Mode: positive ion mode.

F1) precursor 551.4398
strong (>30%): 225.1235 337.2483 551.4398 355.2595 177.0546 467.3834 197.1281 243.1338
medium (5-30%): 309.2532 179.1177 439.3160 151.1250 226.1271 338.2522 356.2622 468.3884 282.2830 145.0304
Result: Best ion formula, uncertain: C32H59N2O5+. This scan alone may not settle the call. RT = 362 s.
Fragment ions: 177.0546 C10H9O3+; 179.1177 C10H15N2O+; 197.1281 C10H17N2O2+; 225.1235 C11H17N2O3+; 243.1338 C11H19N2O4+; 309.2532 C18H33N2O2+; 337.2483 C19H33N2O3+; 355.2595 C19H35N2O4+ (loss of C13H24O); 439.3160 C24H43N2O5+ (loss of C8H16); 467.3834 C27H51N2O4+ (loss of C5H8O); 551.4398 C32H59N2O5+ precursor

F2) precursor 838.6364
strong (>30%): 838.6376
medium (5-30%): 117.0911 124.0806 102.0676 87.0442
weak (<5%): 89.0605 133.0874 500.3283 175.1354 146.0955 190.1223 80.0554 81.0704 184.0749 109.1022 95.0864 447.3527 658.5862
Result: Probably HexCer 40:1;O4, C46H89NO10, as [M+Na]+. This ion alone may not settle the call. RT = 363 s.
Fragment ions: 81.0704 C6H9+; 87.0442 C4H7O2+; 95.0864 C7H11+; 117.0911 C6H13O2+; 146.0955 C10H12N+; 175.1354 C12H17N+•; 184.0749 C12H10NO+; 190.1223 C12H16NO+; 838.6376 C46H89NNaO10+ precursor

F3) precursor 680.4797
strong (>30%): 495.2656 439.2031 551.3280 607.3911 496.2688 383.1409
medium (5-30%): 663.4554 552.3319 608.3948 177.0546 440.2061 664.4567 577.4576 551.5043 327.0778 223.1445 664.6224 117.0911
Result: Likely Tris(2,4-di-tert-butylphenyl)phosphate, CC(C)(C)c1ccc(OP(=O)(Oc2ccc(C(C)(C)C)cc2C(C)(C)C)Oc2ccc(C(C)(C)C)cc2C(C)(C)C)c(C(C)(C)C)c1 (C42H63O4P, [M+NH4]+). RT = 363 s.
Structure candidates for C42H63O4P [M+NH4]+, most likely first: Tris(2,4-di-tert-butylphenyl)phosphate, CC(C)(C)c1ccc(OP(=O)(Oc2ccc(C(C)(C)C)cc2C(C)(C)C)Oc2ccc(C(C)(C)C)cc2C(C)(C)C)c(C(C)(C)C)c1 82%; none of these 18%
Fragment ions: 327.0778 C18H16O4P+; 383.1409 C22H24O4P+; 439.2031 C26H32O4P+; 495.2656 C30H40O4P+ (loss of C12H27N); 551.3280 C34H48O4P+ (loss of C8H19N); 551.5043 C38H65NO+•; 607.3911 C38H56O4P+ (loss of C4H11N); 663.4554 C42H64O4P+ (loss of NH3)

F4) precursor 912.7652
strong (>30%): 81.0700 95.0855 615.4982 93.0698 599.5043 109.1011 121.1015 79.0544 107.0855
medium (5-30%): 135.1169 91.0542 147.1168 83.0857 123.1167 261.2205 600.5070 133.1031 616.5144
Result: Best ion formula, uncertain: C57H102NO7+. RT = 363 s.
Fragment ions: 79.0544 C6H7+; 81.0700 C6H9+; 83.0857 C6H11+; 91.0542 C7H7+; 93.0698 C7H9+; 95.0855 C7H11+; 107.0855 C8H11+; 109.1011 C8H13+; 121.1015 C9H13+; 123.1167 C9H15+; 135.1169 C10H15+; 147.1168 C11H15+; 261.2205 C18H29O+; 599.5043 C39H67O4+; 615.4982 C39H67O5+; 616.5144 C35H70NO7+

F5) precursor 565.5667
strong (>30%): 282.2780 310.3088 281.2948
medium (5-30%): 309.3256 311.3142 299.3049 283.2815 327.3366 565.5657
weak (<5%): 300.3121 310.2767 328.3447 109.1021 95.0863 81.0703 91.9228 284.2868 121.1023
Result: [M+H]+ of C36H72N2O2; probably N-[2-(hexadecanoylamino)ethyl]octadecanamide, CCCCCCCCCCCCCCCCCC(=O)NCCNC(=O)CCCCCCCCCCCCCCC or a near isomer. RT = 363 s.
Structure candidates for C36H72N2O2 [M+H]+, most likely first: N-[2-(hexadecanoylamino)ethyl]octadecanamide, CCCCCCCCCCCCCCCCCC(=O)NCCNC(=O)CCCCCCCCCCCCCCC 73%; none of these 27%
Fragment ions: 281.2948 C18H37N2+; 282.2780 C18H36NO+; 299.3049 C18H39N2O+; 309.3256 C20H41N2+; 327.3366 C20H43N2O+; 565.5657 C36H73N2O2+ precursor

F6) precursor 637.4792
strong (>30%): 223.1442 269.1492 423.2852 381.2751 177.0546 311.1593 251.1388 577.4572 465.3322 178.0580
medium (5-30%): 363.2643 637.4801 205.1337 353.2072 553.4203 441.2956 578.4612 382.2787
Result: Precursor loses C2H4O2 to 577.4572. Tentative formulas, best first: C36H65N2O7+, score 0.72. Under C36H65N2O7+: main product ions: 577.4572 C34H61N2O5+, 553.4203 C31H57N2O6+, 465.3322 C26H45N2O5+, 441.2956 C23H41N2O6+, 423.2852 C23H39N2O5+, 381.2751 C21H37N2O4+, 363.2643 C21H35N2O3+, 353.2072 C18H29N2O5+, 311.1593 C15H23N2O5+, 269.1492 C13H21N2O4+, 251.1388 C13H19N2O3+, 223.1442 C12H19N2O2+, 205.1337 C12H17N2O+, 177.0546 C10H9O3+. RT = 364 s

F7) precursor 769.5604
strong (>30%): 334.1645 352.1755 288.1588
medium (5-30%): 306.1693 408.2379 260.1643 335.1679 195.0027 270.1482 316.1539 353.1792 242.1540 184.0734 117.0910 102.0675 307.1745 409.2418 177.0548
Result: Small ions: 117.0910 C6H13O2+. RT = 364 s

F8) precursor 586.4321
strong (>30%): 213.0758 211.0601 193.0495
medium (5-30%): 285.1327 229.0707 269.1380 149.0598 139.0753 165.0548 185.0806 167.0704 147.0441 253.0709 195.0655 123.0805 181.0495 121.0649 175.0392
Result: Best ion formula, uncertain: C32H60NO8+. RT = 364 s.
Fragment ions: 121.0649 C8H9O+; 123.0805 C8H11O+; 139.0753 C8H11O2+; 147.0441 C9H7O2+; 149.0598 C9H9O2+; 165.0548 C9H9O3+; 167.0704 C9H11O3+; 175.0392 C10H7O3+; 181.0495 C9H9O4+; 185.0806 C9H13O4+; 193.0495 C10H9O4+; 195.0655 C10H11O4+; 211.0601 C10H11O5+; 213.0758 C10H13O5+; 229.0707 C10H13O6+; 253.0709 C12H13O6+; 269.1380 C14H21O5+; 285.1327 C14H21O6+

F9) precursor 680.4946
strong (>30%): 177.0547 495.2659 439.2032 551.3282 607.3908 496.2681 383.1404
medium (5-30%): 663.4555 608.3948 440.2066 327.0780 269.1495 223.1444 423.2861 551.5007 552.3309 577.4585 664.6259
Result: Unknown. RT = 364 s

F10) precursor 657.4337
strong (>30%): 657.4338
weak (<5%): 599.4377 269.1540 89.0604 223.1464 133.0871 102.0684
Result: Composition C37H62NaO8+; not identified further. This ion alone may not settle the call. RT = 365 s.
Fragment ions: 269.1540 C18H21O2+; 657.4338 C37H62NaO8+ precursor

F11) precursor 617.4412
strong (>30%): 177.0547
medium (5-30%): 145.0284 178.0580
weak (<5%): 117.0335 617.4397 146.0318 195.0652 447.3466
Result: Tentatively COc1cc(C=CC(=O)OCC2COC(=O)CCCCCCCCCCCCCCCCCCCCCCCO2)ccc1O or a related isomer (C37H60O7, [M+H]+). RT = 365 s.
Structure candidates, most likely first: COc1cc(C=CC(=O)OCC2COC(=O)CCCCCCCCCCCCCCCCCCCCCCCO2)ccc1O as [M+H]+ 32%; COc1cc(C=CC(=O)OCCCCCCCCCCCCCCCCCCCCCCCC(=O)OCC(O)CO)ccc1O as [M+H-H2O]+ 9%; none of these 59%
Fragment ions: 145.0284 C9H5O2+; 177.0547 C10H9O3+; 617.4397 C37H61O7+ precursor

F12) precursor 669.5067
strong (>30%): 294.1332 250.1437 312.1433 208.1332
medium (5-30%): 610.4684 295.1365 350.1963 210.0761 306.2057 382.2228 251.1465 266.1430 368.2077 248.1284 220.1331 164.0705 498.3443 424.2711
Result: Best ion formula, uncertain: C37H69N2O8+. This ion alone may not settle the call. RT = 366 s.
Fragment ions: 164.0705 C9H10NO2+; 208.1332 C12H18NO2+; 210.0761 C10H12NO4+; 220.1331 C13H18NO2+; 248.1284 C14H18NO3+; 250.1437 C14H20NO3+; 294.1332 C15H20NO5+; 306.2057 C18H28NO3+; 312.1433 C15H22NO6+; 350.1963 C19H28NO5+; 368.2077 C19H30NO6+; 382.2228 C20H32NO6+; 424.2711 C23H38NO6+; 498.3443 C27H48NO7+ (loss of C10H21NO); 610.4684 C35H64NO7+ (loss of C2H5NO)

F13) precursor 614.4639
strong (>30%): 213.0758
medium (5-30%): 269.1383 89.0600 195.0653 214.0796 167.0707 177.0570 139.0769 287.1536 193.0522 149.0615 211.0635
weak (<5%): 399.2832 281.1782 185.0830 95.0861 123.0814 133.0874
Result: Small ions: 167.0707 C9H11O3+, 89.0600 C4H9O2+. RT = 366 s

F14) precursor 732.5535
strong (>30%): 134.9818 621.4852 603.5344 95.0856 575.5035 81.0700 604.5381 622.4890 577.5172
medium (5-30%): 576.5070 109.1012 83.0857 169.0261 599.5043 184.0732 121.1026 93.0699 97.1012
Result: Best ion formula, uncertain: C40H79NO8P+. RT = 366 s.
Fragment ions: 81.0700 C6H9+; 83.0857 C6H11+; 93.0699 C7H9+; 95.0856 C7H11+; 97.1012 C7H13+; 109.1012 C8H13+; 169.0261 C4H10O5P+; 184.0732 C5H15NO4P+; 575.5035 C37H67O4+ (loss of C3H12NO4P); 577.5172 C37H69O4+ (loss of C3H10NO4P); 599.5043 C39H67O4+ (loss of CH12NO4P); 603.5344 C39H71O4+ (loss of CH8NO4P); 621.4852 C34H70O7P+ (loss of C6H9NO)

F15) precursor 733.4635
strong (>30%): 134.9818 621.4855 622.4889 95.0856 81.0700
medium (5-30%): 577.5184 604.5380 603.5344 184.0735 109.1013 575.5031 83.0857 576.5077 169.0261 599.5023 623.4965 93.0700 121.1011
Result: Small ions: 121.1011 C9H13+, 109.1013 C8H13+, 95.0856 C7H11+, 93.0700 C7H9+, 83.0857 C6H11+, 81.0700 C6H9+. RT = 367 s

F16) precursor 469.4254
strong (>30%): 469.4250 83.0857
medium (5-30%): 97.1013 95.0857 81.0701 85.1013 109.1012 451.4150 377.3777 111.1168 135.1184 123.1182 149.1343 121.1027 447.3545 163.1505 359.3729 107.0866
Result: A weak lead: MG 26:1, C29H56O4, [M+H]+. RT = 367 s.
Fragment ions: 81.0701 C6H9+; 83.0857 C6H11+; 85.1013 C6H13+; 95.0857 C7H11+; 97.1013 C7H13+; 109.1012 C8H13+; 111.1168 C8H15+; 377.3777 C26H49O+ (loss of C3H8O3); 451.4150 C29H55O3+ (loss of H2O); 469.4250 C29H57O4+ precursor

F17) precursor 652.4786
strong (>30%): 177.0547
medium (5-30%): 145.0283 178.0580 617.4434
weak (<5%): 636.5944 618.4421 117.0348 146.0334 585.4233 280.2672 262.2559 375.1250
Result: Tentatively COc1cc(C=CC(=O)OCCCCCCCCCCCCCCCCCCCCCCCC(=O)OCC(O)CO)ccc1O or a related isomer (C37H62O8, [M+NH4]+). Class: Cinnamic acids and derivatives. RT = 367 s.
Structure candidates for C37H62O8 [M+NH4]+, most likely first: COc1cc(C=CC(=O)OCCCCCCCCCCCCCCCCCCCCCCCC(=O)OCC(O)CO)ccc1O 30%; COc1cc(C=CC(=O)OCC(O)COC(=O)CCCCCCCCCCCCCCCCCCCCCCCO)ccc1O (in silico) 9%; none of these 61%
Fragment ions: 145.0283 C9H5O2+; 177.0547 C10H9O3+; 617.4434 C37H61O7+ (loss of H2O + NH3)

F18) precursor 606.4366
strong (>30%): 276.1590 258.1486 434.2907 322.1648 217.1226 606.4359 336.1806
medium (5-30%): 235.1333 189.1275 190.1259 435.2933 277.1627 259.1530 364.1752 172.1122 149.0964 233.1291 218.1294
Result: Small ions: 172.1122 C12H14N+, 149.0964 C10H13O+. RT = 367 s

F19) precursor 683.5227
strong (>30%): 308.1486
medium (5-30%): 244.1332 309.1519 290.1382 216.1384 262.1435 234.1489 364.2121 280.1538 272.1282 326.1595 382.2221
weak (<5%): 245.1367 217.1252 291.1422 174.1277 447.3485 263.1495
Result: Best ion formula, uncertain: C38H71N2O8+. RT = 368 s.
Fragment ions: 216.1384 C14H18NO+; 234.1489 C14H20NO2+; 244.1332 C15H18NO2+; 262.1435 C15H20NO3+; 272.1282 C16H18NO3+; 280.1538 C15H22NO4+; 290.1382 C16H20NO4+; 308.1486 C16H22NO5+; 326.1595 C16H24NO6+; 364.2121 C20H30NO5+; 382.2221 C20H32NO6+

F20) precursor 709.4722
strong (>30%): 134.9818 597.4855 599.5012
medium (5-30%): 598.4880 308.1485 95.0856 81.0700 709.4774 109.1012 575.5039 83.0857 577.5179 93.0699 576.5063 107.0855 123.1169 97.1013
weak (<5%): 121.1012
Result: Small ions: 123.1169 C9H15+, 109.1012 C8H13+, 107.0855 C8H11+, 97.1013 C7H13+, 95.0856 C7H11+, 93.0699 C7H9+, 83.0857 C6H11+, 81.0700 C6H9+. RT = 368 s

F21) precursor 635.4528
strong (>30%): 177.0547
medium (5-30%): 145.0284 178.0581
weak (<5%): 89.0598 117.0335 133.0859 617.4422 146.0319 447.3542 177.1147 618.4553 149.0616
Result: Tentatively COc1cc(C=CC(=O)OCCCCCCCCCCCCCCCCCCCCCCCC(=O)OCC(O)CO)ccc1O or a related isomer (C37H62O8, [M+H]+). Class: Cinnamic acids and derivatives. RT = 368 s.
Structure candidates for C37H62O8 [M+H]+, most likely first: COc1cc(C=CC(=O)OCCCCCCCCCCCCCCCCCCCCCCCC(=O)OCC(O)CO)ccc1O 24%; COc1cc(C=CC(=O)OCC(O)COC(=O)CCCCCCCCCCCCCCCCCCCCCCCO)ccc1O (in silico) 3%; none of these 73%
Fragment ions: 145.0284 C9H5O2+; 177.0547 C10H9O3+

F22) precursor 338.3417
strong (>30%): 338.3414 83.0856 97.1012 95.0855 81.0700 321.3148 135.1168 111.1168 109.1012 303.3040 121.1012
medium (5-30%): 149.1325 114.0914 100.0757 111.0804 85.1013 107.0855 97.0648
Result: Likely formula C22H43NO ([M+H]+, ion C22H44NO+). Class: Fatty Acyls. RT = 370 s.
Fragment ions: 81.0700 C6H9+; 83.0856 C6H11+; 85.1013 C6H13+; 95.0855 C7H11+; 97.0648 C6H9O+; 97.1012 C7H13+; 100.0757 C5H10NO+; 107.0855 C8H11+; 109.1012 C8H13+; 111.0804 C7H11O+; 111.1168 C8H15+; 114.0914 C6H12NO+; 121.1012 C9H13+; 135.1168 C10H15+; 149.1325 C11H17+ (loss of C11H27NO); 303.3040 C22H39+ (loss of H2O + NH3); 321.3148 C22H41O+ (loss of NH3); 338.3414 C22H44NO+ precursor

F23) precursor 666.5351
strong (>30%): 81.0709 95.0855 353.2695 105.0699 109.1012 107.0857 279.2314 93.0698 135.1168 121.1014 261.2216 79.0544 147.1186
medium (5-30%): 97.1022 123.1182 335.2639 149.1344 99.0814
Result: Small ions: 135.1168 C10H15+, 121.1014 C9H13+, 109.1012 C8H13+, 107.0857 C8H11+, 105.0699 C8H9+, 95.0855 C7H11+, 93.0698 C7H9+, 79.0544 C6H7+. RT = 370 s

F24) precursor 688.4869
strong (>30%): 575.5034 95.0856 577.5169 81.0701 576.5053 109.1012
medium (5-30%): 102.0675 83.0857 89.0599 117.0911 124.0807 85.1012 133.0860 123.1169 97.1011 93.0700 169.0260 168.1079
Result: Small ions: 133.0860 C6H13O3+, 123.1169 C9H15+, 117.0911 C6H13O2+, 109.1012 C8H13+, 97.1011 C7H13+, 95.0856 C7H11+, 93.0700 C7H9+, 89.0599 C4H9O2+, 85.1012 C6H13+, 83.0857 C6H11+, 81.0701 C6H9+. Often a marker: 133.0860 (polyethylene glycol unit), 89.0599 (polyethylene glycol unit); isomers are possible. RT = 371 s

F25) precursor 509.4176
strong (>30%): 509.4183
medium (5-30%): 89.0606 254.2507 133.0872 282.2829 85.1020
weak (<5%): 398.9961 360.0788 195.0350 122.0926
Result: Best ion formula, uncertain: C29H58NaO5+. This ion alone may not settle the call. RT = 371 s

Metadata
Source: Zea mays with Bacillus subtilis
Mass spectrometer: Q-Exactive
Study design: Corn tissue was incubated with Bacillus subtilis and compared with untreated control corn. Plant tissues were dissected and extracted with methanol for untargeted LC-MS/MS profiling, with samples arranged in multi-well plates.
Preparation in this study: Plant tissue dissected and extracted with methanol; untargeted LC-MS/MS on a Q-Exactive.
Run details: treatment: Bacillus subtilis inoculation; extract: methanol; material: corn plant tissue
Dataset: Corn-Bacillus Interaction V
